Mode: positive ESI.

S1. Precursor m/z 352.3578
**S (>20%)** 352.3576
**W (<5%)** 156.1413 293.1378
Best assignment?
Composition C23H46NO+; not identified further. This scan alone may not settle the call. RT 6.5 min.

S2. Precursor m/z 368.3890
**S (>20%)** 368.3886 [C24H50NO+ precursor] 326.3419 [C21H44NO+ (loss of C3H6)]
**M (5-20%)** 327.3453
**W (<5%)** 284.2961
Identity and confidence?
Ion C24H50NO+, likely [M+H]+ of C24H49NO; structure open. This scan alone may not settle the call. Estimated probability 0.93. RT 6.6 min.
Ranked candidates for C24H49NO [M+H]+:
  0.12 amylamine-C19:0, CCCCCCCCCCCCCCCCCCC(=O)NCCCCC
  0.04 CCCCCCCCCCCCCCCCCCC(=O)NCCC(C)C (in silico)
  0.03 CCCCCCCCCCCCCCCCCCC(=O)NCC(C)CC (in silico)
  0.81 something else

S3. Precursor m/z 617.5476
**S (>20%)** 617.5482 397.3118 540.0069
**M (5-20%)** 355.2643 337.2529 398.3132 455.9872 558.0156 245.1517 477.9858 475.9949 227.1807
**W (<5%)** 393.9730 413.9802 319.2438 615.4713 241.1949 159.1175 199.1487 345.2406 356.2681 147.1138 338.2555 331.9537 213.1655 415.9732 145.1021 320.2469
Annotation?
Composition C38H74NaO4+; not identified further. This ion alone may not settle the call. RT 6.1 min.

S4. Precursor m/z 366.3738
**S (>20%)** 284.2949 [C18H38NO+ (loss of C6H10)] 366.3731 [C24H48NO+ precursor] 285.2976
Best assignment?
Tentatively N-cyclohexyloctadecanamide, CCCCCCCCCCCCCCCCCC(=O)NC1CCCCC1 or a related isomer (C24H47NO, [M+H]+). Estimated probability 0.66. RT 6.2 min.
Ranked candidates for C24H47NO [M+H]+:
  0.66 N-cyclohexyloctadecanamide, CCCCCCCCCCCCCCCCCC(=O)NC1CCCCC1
  0.34 something else

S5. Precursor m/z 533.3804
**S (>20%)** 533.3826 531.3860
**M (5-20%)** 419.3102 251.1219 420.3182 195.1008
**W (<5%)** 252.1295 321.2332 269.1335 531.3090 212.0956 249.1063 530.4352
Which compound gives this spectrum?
Tentative composition C30H54NaO6+. RT 6.2 min.

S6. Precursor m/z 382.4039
**S (>20%)** 382.4049 [C25H52NO+ precursor] 312.3260 [C20H42NO+ (loss of C5H10)]
**M (5-20%)** 313.3301 326.3418 [C21H44NO+ (loss of C4H8)]
**W (<5%)** 179.0705 195.1023 183.0622 237.1112 181.0817 380.3849 209.0781 307.1510 179.1049 251.1251 191.0649 154.1217 293.1359
Identity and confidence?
Tentative composition C25H52NO+. Estimated probability 0.80. RT 6.8 min.
Ranked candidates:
  0.08 amylamine-C20:0, CCCCCCCCCCCCCCCCCCCC(=O)NCCCCC as [M+H]+
  0.04 4-hexadecyl-4-(3-methylbutyl)morpholin-4-ium, CCCCCCCCCCCCCCCC[N+]1(CCC(C)C)CCOCC1 as [M]+
  0.88 something else

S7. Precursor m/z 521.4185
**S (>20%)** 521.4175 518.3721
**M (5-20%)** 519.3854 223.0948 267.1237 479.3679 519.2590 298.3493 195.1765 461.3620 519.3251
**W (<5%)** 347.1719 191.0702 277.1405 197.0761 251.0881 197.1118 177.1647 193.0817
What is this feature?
Tentative composition C30H58NaO5+. This ion alone may not settle the call. RT 6.6 min.

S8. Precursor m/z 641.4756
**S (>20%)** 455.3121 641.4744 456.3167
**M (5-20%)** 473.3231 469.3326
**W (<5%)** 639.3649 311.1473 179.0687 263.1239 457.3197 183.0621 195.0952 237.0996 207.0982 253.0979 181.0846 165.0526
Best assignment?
Tentative composition C40H65O6+. This scan alone may not settle the call. RT 6.2 min.

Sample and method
MS platform: maXis
Study design: Synthetic mixtures of acyl esters were made by esterification with fatty acids of different chain lengths and analysed by LC-MS/MS to create reference MS/MS spectra. These spectra support reverse metabolomics searches of public data. No biological comparison is designed.
Run details: method: LC-MS/MS, maXis Q-ToF, positive mode; material: synthetic acyl ester mixture with fatty acid C21:0; run type: standard
Data set: Synthetic mixtures of acyl esters
